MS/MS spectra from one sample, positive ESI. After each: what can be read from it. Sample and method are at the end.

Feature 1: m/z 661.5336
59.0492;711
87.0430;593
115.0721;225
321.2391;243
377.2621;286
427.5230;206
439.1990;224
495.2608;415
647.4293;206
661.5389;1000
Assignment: Ion formula probably C39H74NaO6+. A better scan would help confirm this. (p = 0.74). Retention 3.7 min.
Assigned peaks: m/z 59.0492 C3H7O+; m/z 87.0430 C4H7O2+; m/z 377.2621 C21H38NaO4+; m/z 661.5389 C39H74NaO6+ (precursor)

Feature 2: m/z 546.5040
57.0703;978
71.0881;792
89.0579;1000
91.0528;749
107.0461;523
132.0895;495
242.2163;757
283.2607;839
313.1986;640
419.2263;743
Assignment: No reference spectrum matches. No formula scored well. Low-mass fragments fit 89.0579 C4H9O2+, 57.0703 C4H9+. Retention 3.7 min.

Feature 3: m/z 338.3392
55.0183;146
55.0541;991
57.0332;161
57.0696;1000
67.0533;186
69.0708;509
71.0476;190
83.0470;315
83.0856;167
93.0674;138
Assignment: Ion C22H44NO+, likely [M+H]+ of C22H43NO; structure open. A better scan would help confirm this. (p = 0.90). Retention 3.7 min.
Assigned peaks: m/z 55.0183 C3H3O+; m/z 55.0541 C4H7+; m/z 57.0332 C3H5O+; m/z 57.0696 C4H9+; m/z 67.0533 C5H7+; m/z 69.0708 C5H9+; m/z 71.0476 C4H7O+; m/z 83.0856 C6H11+

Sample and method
Sample origin: Antarctic bacteria
Mass spectrometer: Agilent QTOF
Medium: M1
Treatment: untreated control
Data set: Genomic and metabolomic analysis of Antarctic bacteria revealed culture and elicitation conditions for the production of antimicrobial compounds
